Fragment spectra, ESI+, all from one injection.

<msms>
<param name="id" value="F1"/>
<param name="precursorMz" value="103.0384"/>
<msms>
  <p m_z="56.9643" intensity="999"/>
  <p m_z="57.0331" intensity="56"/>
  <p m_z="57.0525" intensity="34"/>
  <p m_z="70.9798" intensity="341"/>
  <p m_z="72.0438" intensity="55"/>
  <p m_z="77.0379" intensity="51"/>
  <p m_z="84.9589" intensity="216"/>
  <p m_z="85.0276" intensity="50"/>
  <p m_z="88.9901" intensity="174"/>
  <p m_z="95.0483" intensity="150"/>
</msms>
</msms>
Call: Ion formula probably C4H7O3+. Possibly formed in the source. Much of the strong signal is not assigned to this ion. Retention 12.0 min.

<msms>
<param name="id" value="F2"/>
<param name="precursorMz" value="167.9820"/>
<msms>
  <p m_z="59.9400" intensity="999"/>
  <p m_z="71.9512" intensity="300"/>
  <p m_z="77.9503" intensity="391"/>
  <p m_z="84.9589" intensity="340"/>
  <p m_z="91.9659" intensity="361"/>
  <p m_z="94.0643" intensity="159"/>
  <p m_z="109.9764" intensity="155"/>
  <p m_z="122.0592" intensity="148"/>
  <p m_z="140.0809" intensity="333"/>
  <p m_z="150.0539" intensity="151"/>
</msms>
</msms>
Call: Likely inorganic or metal-containing ion. Estimated probability 0.80. Retention 11.7 min.

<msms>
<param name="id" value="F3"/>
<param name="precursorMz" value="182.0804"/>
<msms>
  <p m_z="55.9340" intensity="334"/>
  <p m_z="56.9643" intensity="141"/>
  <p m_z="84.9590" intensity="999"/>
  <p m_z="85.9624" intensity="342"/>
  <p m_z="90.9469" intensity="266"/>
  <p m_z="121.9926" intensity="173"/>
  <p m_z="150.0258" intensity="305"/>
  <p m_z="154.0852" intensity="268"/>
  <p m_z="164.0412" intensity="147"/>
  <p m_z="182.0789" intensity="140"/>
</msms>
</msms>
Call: Ion formula probably C9H12NO3+. The call may need more than this one scan. Much of the strong signal is not assigned to this ion. Retention 11.3 min.

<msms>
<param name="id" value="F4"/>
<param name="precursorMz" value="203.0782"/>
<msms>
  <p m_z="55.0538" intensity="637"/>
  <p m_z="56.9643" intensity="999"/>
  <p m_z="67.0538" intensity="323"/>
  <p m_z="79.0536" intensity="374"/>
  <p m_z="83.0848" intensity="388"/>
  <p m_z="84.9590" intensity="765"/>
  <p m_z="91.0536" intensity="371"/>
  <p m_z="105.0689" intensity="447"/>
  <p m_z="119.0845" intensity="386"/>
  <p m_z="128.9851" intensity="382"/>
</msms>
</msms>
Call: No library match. No confident formula. Low-mass fragments fit 105.0689 C8H9+, 91.0536 C7H7+, 83.0848 C6H11+, 79.0536 C6H7+, 67.0538 C5H7+, 55.0538 C4H7+. Often a marker: 91.0536 (benzyl or tropylium); isomers are possible. Retention 11.1 min.

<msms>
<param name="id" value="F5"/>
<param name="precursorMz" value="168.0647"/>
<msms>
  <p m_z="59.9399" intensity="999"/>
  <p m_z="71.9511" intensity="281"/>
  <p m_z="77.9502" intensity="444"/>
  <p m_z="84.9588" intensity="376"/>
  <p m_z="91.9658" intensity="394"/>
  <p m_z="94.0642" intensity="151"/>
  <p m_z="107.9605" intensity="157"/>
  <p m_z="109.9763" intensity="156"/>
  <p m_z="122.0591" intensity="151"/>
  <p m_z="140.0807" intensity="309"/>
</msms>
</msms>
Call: The ion is C8H10NO3+. Another ion of the same compound would help confirm this. Much of the strong signal is not assigned to this ion. Retention 11.6 min.

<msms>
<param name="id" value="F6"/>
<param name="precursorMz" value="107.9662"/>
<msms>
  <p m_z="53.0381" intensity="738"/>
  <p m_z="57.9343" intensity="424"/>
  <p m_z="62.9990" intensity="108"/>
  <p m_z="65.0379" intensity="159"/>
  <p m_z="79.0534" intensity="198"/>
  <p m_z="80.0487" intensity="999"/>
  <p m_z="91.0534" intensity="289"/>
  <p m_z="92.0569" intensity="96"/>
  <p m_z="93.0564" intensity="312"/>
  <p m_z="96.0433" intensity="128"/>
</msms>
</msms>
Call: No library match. No confident formula. Retention 12.1 min.

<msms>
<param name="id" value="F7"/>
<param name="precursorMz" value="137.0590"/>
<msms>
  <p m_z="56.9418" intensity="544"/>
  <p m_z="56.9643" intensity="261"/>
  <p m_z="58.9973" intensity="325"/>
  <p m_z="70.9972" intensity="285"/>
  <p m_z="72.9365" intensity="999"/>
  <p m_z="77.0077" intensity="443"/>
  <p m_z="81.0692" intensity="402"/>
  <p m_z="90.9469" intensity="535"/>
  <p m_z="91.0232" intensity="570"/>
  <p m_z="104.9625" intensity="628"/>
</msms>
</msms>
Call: Ion formula probably C8H9O2+. The call may need more than this one scan. Much of the strong signal is not assigned to this ion. Retention 11.7 min.

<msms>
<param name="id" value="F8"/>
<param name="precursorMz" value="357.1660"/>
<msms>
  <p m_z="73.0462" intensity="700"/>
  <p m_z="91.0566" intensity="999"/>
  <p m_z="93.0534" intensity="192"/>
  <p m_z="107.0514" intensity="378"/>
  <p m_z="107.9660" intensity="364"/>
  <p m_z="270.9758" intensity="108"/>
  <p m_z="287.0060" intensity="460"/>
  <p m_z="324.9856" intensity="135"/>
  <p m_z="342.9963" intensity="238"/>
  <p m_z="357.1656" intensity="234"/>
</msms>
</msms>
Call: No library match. No confident formula. Low-mass fragments fit 93.0534 C3H9O3+. Retention 12.0 min.

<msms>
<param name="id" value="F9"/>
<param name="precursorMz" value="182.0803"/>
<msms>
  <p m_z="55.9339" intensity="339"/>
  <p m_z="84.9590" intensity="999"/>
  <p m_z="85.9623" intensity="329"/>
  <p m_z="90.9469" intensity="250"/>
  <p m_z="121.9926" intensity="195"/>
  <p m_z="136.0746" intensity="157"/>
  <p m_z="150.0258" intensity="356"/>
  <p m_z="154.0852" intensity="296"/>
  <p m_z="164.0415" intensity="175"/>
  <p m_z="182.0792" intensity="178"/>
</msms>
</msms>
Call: Ion formula probably C9H12NO3+. The call may need more than this one scan. Much of the strong signal is not assigned to this ion. Retention 11.0 min.

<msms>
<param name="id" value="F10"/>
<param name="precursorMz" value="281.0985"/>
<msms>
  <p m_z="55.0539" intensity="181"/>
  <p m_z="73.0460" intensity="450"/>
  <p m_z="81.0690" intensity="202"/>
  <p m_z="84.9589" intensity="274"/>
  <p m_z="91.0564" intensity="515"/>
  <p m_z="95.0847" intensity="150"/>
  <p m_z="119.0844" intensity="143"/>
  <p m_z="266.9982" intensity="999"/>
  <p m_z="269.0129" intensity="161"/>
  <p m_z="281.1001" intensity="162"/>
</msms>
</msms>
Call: Likely calcium adduct ion: CaC12H21N2OS+. Estimated probability 0.84. Retention 12.1 min.

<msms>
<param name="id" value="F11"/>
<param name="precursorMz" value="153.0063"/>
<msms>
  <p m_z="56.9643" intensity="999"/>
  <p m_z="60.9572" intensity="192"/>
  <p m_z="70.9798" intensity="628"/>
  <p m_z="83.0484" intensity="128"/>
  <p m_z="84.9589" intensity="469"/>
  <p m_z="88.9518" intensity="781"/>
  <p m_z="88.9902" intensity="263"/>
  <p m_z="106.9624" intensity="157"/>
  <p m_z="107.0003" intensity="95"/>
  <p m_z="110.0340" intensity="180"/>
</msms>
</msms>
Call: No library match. No confident formula. Precursor loses CH2O2 + H2O to 88.9902. Retention 11.6 min.

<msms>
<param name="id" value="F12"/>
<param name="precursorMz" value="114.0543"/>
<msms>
  <p m_z="55.0174" intensity="218" ion="C3H3O+ (loss of C2H5NO)"/>
  <p m_z="68.0489" intensity="829" ion="C4H6N+ (loss of CH2O2)"/>
  <p m_z="69.0692" intensity="259"/>
  <p m_z="70.0645" intensity="433" ion="C4H8N+ (loss of CO2)"/>
  <p m_z="72.0438" intensity="206" ion="C3H6NO+ (loss of C2H2O)"/>
  <p m_z="79.0535" intensity="225"/>
  <p m_z="84.0801" intensity="231"/>
  <p m_z="86.0592" intensity="318" ion="C4H8NO+ (loss of CO)"/>
  <p m_z="86.0705" intensity="384"/>
  <p m_z="114.0542" intensity="999" ion="C5H8NO2+ (precursor)"/>
</msms>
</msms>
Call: Ion C5H8NO2+, likely [M+H]+ of C5H7NO2; structure open. Estimated probability 0.87. Retention 12.1 min.

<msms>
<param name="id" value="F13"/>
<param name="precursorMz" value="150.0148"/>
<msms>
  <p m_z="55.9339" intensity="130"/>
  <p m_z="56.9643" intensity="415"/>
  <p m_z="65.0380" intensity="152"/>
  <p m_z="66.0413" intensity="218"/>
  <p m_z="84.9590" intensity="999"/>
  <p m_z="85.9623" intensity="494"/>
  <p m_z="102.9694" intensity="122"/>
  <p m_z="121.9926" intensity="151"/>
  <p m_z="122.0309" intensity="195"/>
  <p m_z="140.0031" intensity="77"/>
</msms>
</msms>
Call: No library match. No confident formula. Retention 11.0 min.

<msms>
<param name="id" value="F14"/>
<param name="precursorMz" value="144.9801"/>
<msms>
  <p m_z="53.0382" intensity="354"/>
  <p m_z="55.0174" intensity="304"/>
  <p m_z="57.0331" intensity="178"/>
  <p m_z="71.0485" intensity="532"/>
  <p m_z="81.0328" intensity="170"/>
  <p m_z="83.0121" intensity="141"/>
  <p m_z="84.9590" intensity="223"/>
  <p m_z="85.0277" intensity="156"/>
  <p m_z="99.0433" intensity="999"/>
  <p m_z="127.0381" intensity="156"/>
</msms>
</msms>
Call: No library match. No confident formula. Precursor loses C2H4O2 to 84.9590. Retention 12.0 min.

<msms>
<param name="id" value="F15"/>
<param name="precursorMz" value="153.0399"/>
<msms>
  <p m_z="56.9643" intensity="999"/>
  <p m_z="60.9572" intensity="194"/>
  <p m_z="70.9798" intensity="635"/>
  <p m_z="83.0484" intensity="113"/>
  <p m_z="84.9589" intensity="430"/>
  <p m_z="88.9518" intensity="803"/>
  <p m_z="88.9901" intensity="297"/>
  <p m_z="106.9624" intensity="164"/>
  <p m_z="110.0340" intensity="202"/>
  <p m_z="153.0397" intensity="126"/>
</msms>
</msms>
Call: Ion C5H5N4O2+, likely [M+H]+ of C5H4N4O2; structure open. Much of the strong signal is not assigned to this ion. Retention 11.7 min.

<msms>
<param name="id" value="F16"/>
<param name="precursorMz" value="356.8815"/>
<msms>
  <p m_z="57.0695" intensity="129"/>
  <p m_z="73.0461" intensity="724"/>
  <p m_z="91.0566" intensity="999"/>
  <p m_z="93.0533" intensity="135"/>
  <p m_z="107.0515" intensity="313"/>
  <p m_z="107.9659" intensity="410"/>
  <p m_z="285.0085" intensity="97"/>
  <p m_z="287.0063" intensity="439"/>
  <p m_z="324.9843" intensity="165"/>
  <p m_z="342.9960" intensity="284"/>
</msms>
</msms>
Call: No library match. No confident formula. Low-mass fragments fit 93.0533 C3H9O3+, 57.0695 C4H9+. Retention 11.9 min.

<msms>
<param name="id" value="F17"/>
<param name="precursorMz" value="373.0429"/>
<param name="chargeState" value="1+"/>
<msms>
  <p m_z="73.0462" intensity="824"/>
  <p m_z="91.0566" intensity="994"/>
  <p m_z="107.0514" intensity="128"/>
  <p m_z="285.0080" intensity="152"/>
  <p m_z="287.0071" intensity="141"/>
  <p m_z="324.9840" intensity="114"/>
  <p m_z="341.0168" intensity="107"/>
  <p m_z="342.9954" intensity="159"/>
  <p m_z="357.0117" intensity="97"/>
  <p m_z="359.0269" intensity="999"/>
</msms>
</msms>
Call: Likely siloxane background ion. Estimated probability 0.95. Retention 11.5 min.

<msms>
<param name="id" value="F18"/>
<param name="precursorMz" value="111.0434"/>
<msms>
  <p m_z="55.0174" intensity="347" ion="C3H3O+ (loss of C3H4O)"/>
  <p m_z="55.0538" intensity="999" ion="C4H7+ (loss of C2O2)"/>
  <p m_z="56.9644" intensity="145"/>
  <p m_z="65.0380" intensity="299" ion="C5H5+ (loss of CH2O2)"/>
  <p m_z="82.0518" intensity="570"/>
  <p m_z="83.0484" intensity="296" ion="C5H7O+ (loss of CO)"/>
  <p m_z="83.0597" intensity="460"/>
  <p m_z="93.0691" intensity="136"/>
  <p m_z="95.0483" intensity="149"/>
  <p m_z="111.0433" intensity="580" ion="C6H7O2+ (precursor)"/>
</msms>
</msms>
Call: Ion C6H7O2+, likely [M+H]+ of C6H6O2; structure open. Estimated probability 0.72. Retention 12.1 min.
Structure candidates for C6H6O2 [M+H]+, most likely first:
Hydroquinone, Oc1ccc(O)cc1, p=0.05
Resorcinol, Oc1cccc(O)c1, p=0.04
Catechol, Oc1ccccc1O, p=0.04
something else, p=0.87

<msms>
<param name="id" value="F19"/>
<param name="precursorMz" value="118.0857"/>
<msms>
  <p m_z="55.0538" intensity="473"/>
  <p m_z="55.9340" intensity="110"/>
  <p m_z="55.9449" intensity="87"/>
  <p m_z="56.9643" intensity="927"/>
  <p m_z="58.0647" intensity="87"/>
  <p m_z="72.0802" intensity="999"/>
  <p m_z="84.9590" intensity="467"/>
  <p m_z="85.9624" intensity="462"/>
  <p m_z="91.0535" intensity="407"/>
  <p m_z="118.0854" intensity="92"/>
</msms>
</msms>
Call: Ion formula probably C5H12NO2+. Much of the strong signal is not assigned to this ion. Retention 11.3 min.

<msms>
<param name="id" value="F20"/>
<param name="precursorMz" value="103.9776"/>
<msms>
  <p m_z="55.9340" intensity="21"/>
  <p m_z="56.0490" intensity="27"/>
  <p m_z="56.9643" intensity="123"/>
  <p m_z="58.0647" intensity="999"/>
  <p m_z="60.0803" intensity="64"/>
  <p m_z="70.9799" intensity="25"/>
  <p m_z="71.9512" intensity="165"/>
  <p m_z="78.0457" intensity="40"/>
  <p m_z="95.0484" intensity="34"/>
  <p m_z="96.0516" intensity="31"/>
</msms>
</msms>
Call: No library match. No confident formula. Precursor loses CH4O to 71.9512. Retention 10.9 min.

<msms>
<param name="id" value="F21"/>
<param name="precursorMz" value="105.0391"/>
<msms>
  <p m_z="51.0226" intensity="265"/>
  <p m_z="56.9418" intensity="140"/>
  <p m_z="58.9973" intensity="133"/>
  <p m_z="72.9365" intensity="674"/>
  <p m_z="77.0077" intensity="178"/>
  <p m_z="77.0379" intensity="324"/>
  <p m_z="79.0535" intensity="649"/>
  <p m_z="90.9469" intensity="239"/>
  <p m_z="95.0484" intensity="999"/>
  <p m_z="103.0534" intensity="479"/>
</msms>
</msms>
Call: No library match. No confident formula. Precursor loses C2H4 to 77.0077, C2H6O to 58.9973. Retention 12.0 min.

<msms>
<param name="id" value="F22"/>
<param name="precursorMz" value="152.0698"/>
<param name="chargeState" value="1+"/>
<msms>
  <p m_z="79.0536" intensity="397" ion="C6H7+ (loss of C2H3NO2)"/>
  <p m_z="80.0488" intensity="741" ion="C5H6N+ (loss of C3H4O2)"/>
  <p m_z="92.0487" intensity="755" ion="C6H6N+ (loss of C2H4O2)"/>
  <p m_z="96.0436" intensity="448" ion="C5H6NO+ (loss of C3H4O)"/>
  <p m_z="106.0644" intensity="695" ion="C7H8N+ (loss of CH2O2)"/>
  <p m_z="110.0593" intensity="899" ion="C6H8NO+ (loss of C2H2O)"/>
  <p m_z="124.0208" intensity="891"/>
  <p m_z="124.0749" intensity="999" ion="C7H10NO+ (loss of CO)"/>
  <p m_z="134.0594" intensity="569" ion="C8H8NO+ (loss of H2O)"/>
  <p m_z="152.0711" intensity="926" ion="C8H10NO2+ (precursor)"/>
</msms>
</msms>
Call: Ion C8H10NO2+, likely [M+H]+ of C8H9NO2; structure open. Estimated probability 0.85. Retention 12.1 min.
Structure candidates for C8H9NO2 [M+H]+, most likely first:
Acetaminophen, CC(=O)Nc1ccc(O)cc1, p=0.14
something else, p=0.86

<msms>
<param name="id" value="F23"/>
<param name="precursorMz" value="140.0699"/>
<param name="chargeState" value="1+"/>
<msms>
  <p m_z="55.0538" intensity="266" ion="C4H7+ (loss of C3H3NO2)"/>
  <p m_z="56.0490" intensity="230" ion="C3H6N+ (loss of C4H4O2)"/>
  <p m_z="68.0488" intensity="306" ion="C4H6N+ (loss of C3H4O2)"/>
  <p m_z="70.0645" intensity="312" ion="C4H8N+ (loss of C3H2O2)"/>
  <p m_z="82.0644" intensity="162" ion="C5H8N+ (loss of C2H2O2)"/>
  <p m_z="84.0800" intensity="681" ion="C5H10N+ (loss of C2O2)"/>
  <p m_z="86.0594" intensity="137" ion="C4H8NO+ (loss of C3H2O)"/>
  <p m_z="96.0434" intensity="242" ion="C5H6NO+ (loss of C2H4O)"/>
  <p m_z="96.0799" intensity="503" ion="C6H10N+ (loss of CO2)"/>
  <p m_z="114.0904" intensity="999"/>
</msms>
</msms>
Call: The ion is C7H10NO2+. Estimated probability 1.00. Retention 11.9 min.

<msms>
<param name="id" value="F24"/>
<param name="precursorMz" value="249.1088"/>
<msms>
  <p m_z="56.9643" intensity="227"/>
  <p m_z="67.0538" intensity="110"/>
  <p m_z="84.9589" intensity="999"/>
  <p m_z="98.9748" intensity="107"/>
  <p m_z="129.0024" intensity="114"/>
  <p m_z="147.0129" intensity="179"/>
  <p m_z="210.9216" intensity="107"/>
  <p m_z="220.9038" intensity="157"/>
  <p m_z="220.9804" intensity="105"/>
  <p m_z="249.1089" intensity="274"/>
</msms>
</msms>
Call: Ion formula probably C12H18NaO4+. Much of the strong signal is not assigned to this ion. Retention 11.5 min.

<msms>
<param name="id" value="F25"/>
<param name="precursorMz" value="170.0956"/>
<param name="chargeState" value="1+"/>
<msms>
  <p m_z="70.0643" intensity="50" ion="C4H8N+"/>
  <p m_z="92.0485" intensity="389" ion="C6H6N+ (loss of C6H6)"/>
  <p m_z="93.0564" intensity="744" ion="C6H7N+•"/>
  <p m_z="96.0434" intensity="58"/>
  <p m_z="96.0799" intensity="51"/>
  <p m_z="110.0589" intensity="66"/>
  <p m_z="124.0746" intensity="95"/>
  <p m_z="142.0850" intensity="84"/>
  <p m_z="152.0698" intensity="63"/>
  <p m_z="170.0952" intensity="999" ion="C12H12N+ (precursor)"/>
</msms>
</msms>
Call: The ion is C12H12N+. A better scan would help confirm this. Estimated probability 0.98. Retention 12.1 min.

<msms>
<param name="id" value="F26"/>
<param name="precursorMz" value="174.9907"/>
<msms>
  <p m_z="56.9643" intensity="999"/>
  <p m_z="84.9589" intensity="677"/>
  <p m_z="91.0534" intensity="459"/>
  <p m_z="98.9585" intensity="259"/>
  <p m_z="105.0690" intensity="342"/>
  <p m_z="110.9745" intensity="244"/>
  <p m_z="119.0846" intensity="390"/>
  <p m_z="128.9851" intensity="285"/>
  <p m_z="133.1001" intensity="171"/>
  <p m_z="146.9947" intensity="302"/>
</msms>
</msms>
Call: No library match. No confident formula. Precursor loses CO to 146.9947, CH2O2 to 128.9851, CH2O2 + H2O to 110.9745. Retention 11.5 min.

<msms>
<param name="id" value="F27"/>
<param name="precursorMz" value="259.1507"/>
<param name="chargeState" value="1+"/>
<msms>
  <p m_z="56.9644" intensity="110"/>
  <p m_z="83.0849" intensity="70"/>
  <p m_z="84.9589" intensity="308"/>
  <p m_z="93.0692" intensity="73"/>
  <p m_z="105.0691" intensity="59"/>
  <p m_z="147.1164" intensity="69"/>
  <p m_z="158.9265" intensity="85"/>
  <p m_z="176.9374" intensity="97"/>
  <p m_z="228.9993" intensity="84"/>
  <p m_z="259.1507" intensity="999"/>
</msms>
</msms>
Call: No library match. No confident formula. Low-mass fragments fit 147.1164 C11H15+, 105.0691 C8H9+, 93.0692 C7H9+, 83.0849 C6H11+. Retention 10.9 min.

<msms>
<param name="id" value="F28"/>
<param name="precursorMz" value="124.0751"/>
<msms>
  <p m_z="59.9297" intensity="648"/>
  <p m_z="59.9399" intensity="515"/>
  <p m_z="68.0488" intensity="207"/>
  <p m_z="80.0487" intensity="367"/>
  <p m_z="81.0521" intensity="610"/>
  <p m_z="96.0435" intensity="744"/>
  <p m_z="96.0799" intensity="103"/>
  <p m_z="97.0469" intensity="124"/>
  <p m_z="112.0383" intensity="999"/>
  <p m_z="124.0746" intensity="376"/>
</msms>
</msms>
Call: Ion C7H10NO+, likely [M+H]+ of C7H9NO; structure open. Retention 11.6 min.

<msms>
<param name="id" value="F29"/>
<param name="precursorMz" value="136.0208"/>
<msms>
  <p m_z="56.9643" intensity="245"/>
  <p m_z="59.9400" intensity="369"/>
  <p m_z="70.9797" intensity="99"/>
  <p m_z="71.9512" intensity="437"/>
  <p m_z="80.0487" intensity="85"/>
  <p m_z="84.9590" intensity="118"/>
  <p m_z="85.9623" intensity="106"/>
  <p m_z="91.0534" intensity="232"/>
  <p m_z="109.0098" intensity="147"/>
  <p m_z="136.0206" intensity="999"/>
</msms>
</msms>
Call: The ion is C7H6NS+. Possibly formed in the source. Retention 11.7 min.

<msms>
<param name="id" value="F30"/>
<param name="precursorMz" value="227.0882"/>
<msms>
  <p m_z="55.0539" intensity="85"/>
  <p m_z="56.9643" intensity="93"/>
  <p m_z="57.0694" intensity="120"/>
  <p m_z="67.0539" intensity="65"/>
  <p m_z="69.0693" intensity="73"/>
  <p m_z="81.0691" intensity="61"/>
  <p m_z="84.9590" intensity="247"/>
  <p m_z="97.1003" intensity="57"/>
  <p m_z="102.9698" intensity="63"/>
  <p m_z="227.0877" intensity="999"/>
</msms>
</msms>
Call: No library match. No confident formula. Low-mass fragments fit 97.1003 C7H13+, 81.0691 C6H9+, 69.0693 C5H9+, 67.0539 C5H7+, 57.0694 C4H9+, 55.0539 C4H7+. Retention 11.4 min.

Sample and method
Instrument: Orbitrap Fusion Lumos
Run type: blank
Method: C18 HSS T3, positive mode
Dataset: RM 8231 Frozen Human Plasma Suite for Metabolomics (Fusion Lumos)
